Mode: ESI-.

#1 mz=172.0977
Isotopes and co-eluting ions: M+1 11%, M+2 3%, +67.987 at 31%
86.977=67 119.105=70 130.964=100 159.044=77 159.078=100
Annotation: Best ion formula, uncertain: C8H14NO3-. Much of the strong signal is not assigned to this ion. Elutes at 3.3 min. Collision energy 15.

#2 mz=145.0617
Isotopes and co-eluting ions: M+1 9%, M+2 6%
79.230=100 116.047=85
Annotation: Best ion formula, uncertain: C5H9N2O3-. This scan alone may not settle the call. Elutes at 3.4 min. Collision energy 15.

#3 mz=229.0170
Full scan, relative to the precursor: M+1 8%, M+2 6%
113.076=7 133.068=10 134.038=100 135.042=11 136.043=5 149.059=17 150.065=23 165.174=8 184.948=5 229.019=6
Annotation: Ion C9H9O5S-, likely [M-H]- of C9H10O5S; structure open. This scan alone may not settle the call. Elutes at 4.0 min. Collision energy 15.
Chance of each structure for C9H10O5S [M-H]-: CC=Cc1cc(O)cc(OS(=O)(=O)O)c1 (in silico) 0.13 | not listed 0.87

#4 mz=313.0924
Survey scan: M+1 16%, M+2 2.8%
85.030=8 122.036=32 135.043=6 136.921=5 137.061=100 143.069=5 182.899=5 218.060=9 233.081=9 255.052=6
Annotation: Mass differences fit C6H8O6 to 137.061. Ion C14H17O8-, likely [M-H]- of C14H18O8; structure open. Elutes at 3.7 min. Collision energy 15.

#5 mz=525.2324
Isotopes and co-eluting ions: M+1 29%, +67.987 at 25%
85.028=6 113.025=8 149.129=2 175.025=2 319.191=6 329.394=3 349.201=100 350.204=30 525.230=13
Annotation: Mass differences fit C6H8O6 to 349.201. No formula scored well. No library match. Elutes at 3.4 min. Collision energy 15.

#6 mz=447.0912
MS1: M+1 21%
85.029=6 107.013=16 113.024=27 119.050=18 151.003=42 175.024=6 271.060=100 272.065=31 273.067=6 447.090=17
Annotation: Mass differences fit C6H8O6 to 271.060. Ion C21H19O11-, likely [M-H]- of C21H20O11; structure open. Elutes at 4.2 min. Collision energy 15.
Chance of each structure for C21H20O11 [M-H]-: O=C1CC(c2ccc(O)cc2)Oc2cc(OC3OC(C(=O)O)C(O)C(O)C3O)cc(O)c21 0.43 | Naringenin 4'-O-glucuronide, O=C1CC(c2ccc(OC3OC(C(=O)O)C(O)C(O)C3O)cc2)Oc2cc(O)cc(O)c21 0.09 | not listed 0.48

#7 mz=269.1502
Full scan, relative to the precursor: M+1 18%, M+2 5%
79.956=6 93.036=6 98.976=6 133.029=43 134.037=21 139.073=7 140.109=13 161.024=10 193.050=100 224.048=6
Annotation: Mass differences fit C5H7NO3 to 140.109. The ion is C13H21N2O4-. This scan alone may not settle the call. Much of the strong signal is not assigned to this ion. Elutes at 3.7 min. Collision energy 15.

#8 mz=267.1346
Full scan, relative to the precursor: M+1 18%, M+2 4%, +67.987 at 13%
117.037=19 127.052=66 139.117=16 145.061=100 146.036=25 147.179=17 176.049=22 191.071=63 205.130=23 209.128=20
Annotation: Ion C13H19N2O4-, likely [M-H]- of C13H20N2O4; structure open. This scan alone may not settle the call. Elutes at 3.3 min. Collision energy 15.

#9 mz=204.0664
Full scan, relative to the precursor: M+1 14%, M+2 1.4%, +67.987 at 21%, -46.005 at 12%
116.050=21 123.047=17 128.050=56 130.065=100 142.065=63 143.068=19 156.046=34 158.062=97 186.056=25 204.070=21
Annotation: Mass differences fit H2O to 186.056, CH2O2 to 158.062. The ion is C11H10NO3-. Class: Indoles and derivatives. Elutes at 3.4 min. Collision energy 15.

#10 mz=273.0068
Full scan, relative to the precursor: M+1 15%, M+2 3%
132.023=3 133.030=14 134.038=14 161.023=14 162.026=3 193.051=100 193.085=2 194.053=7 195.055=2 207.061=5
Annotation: Mass differences fit SO3 to 193.051. Ion C10H9O7S-, likely [M-H]- of C10H10O7S; structure open. This scan alone may not settle the call. Elutes at 3.7 min. Collision energy 15.
Chance of each structure for C10H10O7S [M-H]-: ferulic acid 4-sulfate, COc1cc(C=CC(=O)O)ccc1OS(=O)(=O)O 0.05 | methyl 3-(4-hydroxy-3-sulfooxyphenyl)prop-2-enoate, COC(=O)C=Cc1ccc(O)c(OS(=O)(=O)O)c1 0.05 | not listed 0.90

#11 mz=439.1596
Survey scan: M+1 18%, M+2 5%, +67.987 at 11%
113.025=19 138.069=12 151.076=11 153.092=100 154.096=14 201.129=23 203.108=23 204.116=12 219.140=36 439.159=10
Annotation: Ion C21H27O10-, likely [M-H]- of C21H28O10; structure open. Elutes at 3.4 min. Collision energy 15.
Chance of each structure for C21H28O10 [M-H]-: CC(C=CC1(O)C(C)=CC(=O)CC1(C)C)=CC(=O)OC1OC(C(=O)O)C(O)C(O)C1O (in silico) 0.15 | not listed 0.85

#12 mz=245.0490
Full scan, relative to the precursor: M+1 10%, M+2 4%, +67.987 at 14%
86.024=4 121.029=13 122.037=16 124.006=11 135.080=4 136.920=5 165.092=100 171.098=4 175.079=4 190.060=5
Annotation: Mass differences fit SO3 to 165.092. Ion C10H13O5S-, likely [M-H]- of C10H14O5S; structure open. This scan alone may not settle the call. Elutes at 3.5 min. Collision energy 15.

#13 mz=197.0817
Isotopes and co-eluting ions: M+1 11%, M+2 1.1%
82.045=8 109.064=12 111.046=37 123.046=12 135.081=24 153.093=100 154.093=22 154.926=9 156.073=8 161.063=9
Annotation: Mass differences fit CO2 to 153.093. The ion is C10H13O4-. This scan alone may not settle the call. Elutes at 3.6 min. Collision energy 15.

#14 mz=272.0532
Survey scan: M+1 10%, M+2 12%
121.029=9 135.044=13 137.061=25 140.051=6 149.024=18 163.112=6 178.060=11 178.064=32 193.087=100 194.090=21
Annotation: Best ion formula, uncertain: C12H11NNaO5-. This ion alone may not settle the call. Much of the strong signal is not assigned to this ion. Elutes at 4.1 min. Collision energy 15.

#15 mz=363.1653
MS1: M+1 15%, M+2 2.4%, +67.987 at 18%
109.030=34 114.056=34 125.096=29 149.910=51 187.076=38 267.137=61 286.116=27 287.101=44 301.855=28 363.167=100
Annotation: The ion is C16H27O9-. This scan alone may not settle the call. Much of the strong signal is not assigned to this ion. Elutes at 3.4 min. Collision energy 15.

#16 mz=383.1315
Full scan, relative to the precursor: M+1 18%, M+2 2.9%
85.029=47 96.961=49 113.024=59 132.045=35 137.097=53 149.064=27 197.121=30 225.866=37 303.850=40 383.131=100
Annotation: Best ion formula, uncertain: C16H24NaO9-. This ion alone may not settle the call. Elutes at 3.8 min. Collision energy 15.

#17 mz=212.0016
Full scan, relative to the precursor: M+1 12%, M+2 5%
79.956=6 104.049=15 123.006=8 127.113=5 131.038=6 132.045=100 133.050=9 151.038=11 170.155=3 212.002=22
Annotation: Mass differences fit SO3 to 132.045. [M-H]- of C8H7NO4S; a weak lead is Indoxyl sulfate, O=S(=O)(O)Oc1c[nH]c2ccccc12 or something close to it. This scan alone may not settle the call. Elutes at 3.3 min. Collision energy 15.
Chance of each structure for C8H7NO4S [M-H]-: Indoxyl sulfate, O=S(=O)(O)Oc1c[nH]c2ccccc12 0.47 | not listed 0.53

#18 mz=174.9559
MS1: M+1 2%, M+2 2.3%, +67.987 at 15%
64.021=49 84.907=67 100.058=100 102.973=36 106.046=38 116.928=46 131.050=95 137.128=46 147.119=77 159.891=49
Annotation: Reads as inorganic or metal-containing ion. This scan alone may not settle the call. Elutes at 4.1 min. Collision energy 15.

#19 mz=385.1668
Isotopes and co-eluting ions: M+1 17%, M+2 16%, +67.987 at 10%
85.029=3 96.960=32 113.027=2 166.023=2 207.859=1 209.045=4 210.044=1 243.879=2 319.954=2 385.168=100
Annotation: Ion C19H29O6S-, likely [M-H]- of C19H30O6S; structure open. Class: Steroids and steroid derivatives. This scan alone may not settle the call. Elutes at 3.9 min. Collision energy 15.
Chance of each structure for C19H30O6S [M-H]-: CC12CCC(OS(=O)(=O)O)CC1=CCC1C2CCC2(C)C(O)C(O)CC12 0.09 | CC12CCC3C(CCC4C(O)C(OS(=O)(=O)O)CCC43C)C1CCC2=O 0.07 | 11-beta-Hydroxyandrosterone-3-sulfate, CC12CC(O)C3C(CCC4CC(OS(=O)(=O)O)CCC43C)C1CCC2=O 0.07 | CC12CCC(O)CC1=CC(O)C1C2CCC2(C)C(OS(=O)(=O)O)CCC12 0.03 | not listed 0.74

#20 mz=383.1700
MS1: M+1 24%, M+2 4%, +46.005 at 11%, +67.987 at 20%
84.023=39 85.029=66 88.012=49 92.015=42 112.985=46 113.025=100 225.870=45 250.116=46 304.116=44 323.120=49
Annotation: Best ion formula, uncertain: C19H27O8-. This ion alone may not settle the call. Much of the strong signal is not assigned to this ion. Elutes at 3.4 min. Collision energy 15.

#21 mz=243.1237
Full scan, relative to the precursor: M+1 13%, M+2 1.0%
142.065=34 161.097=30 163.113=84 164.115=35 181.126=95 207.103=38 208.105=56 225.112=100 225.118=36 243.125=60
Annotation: Mass differences fit H2O to 225.112, 2 H2O to 207.103. The ion is C12H19O5-. Elutes at 3.7 min. Collision energy 15.

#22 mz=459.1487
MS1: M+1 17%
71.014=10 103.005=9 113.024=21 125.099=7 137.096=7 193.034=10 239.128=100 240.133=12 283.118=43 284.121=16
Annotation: Mass differences fit C6H8O6 to 283.118. Best ion formula, uncertain: C20H27O12-. This scan alone may not settle the call. Elutes at 3.9 min. Collision energy 15.

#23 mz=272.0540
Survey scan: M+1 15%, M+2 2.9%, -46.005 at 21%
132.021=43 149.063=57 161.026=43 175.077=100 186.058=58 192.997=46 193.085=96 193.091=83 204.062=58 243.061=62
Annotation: Best ion formula, uncertain: C12H11NNaO5-. This ion alone may not settle the call. Much of the strong signal is not assigned to this ion. Elutes at 3.5 min. Collision energy 15.

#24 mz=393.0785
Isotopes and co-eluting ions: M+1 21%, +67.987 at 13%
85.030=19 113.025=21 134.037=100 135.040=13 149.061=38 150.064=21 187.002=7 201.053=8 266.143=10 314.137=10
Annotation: No formula scored well. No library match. Elutes at 3.8 min. Collision energy 15.

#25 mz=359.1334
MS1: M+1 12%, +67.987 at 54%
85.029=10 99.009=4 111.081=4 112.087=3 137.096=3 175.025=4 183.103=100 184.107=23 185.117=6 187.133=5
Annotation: Mass differences fit C6H8O6 to 183.103. Best ion formula, uncertain: C16H23O9-. This scan alone may not settle the call. Elutes at 3.9 min. Collision energy 15.

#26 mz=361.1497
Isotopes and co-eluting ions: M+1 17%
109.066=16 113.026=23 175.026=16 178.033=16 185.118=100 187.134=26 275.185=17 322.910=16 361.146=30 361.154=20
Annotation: Mass differences fit C6H8O6 to 185.118. Best ion formula, uncertain: C16H25O9-. Elutes at 3.5 min. Collision energy 15.

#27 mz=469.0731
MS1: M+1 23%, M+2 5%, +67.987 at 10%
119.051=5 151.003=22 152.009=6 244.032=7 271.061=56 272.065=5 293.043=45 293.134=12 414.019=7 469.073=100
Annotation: Mass differences fit C6H8O6 to 293.043. Ion C21H18NaO11-, likely [M+Na-2H]- of C21H20O11; structure open. This ion alone may not settle the call. Elutes at 4.2 min. Collision energy 15.

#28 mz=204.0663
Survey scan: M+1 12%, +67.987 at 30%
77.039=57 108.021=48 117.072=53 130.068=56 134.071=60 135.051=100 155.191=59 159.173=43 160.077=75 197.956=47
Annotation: Mass differences fit CO2 to 160.077. The ion is C11H10NO3-. This scan alone may not settle the call. Much of the strong signal is not assigned to this ion. Elutes at 4.0 min. Collision energy 15.

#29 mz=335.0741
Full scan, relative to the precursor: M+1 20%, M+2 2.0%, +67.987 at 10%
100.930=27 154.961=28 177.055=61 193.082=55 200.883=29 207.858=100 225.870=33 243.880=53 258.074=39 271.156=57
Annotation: Best ion formula, uncertain: C14H16NaO8-. This ion alone may not settle the call. Much of the strong signal is not assigned to this ion. Elutes at 3.8 min. Collision energy 15.

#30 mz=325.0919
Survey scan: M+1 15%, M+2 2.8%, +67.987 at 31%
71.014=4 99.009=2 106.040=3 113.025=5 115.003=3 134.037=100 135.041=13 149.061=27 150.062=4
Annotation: Mass differences fit C6H8O6 to 149.061. Best ion formula, uncertain: C15H17O8-. This scan alone may not settle the call. Elutes at 3.8 min. Collision energy 15.

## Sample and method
MS platform: Waters SYNAPT G2-S
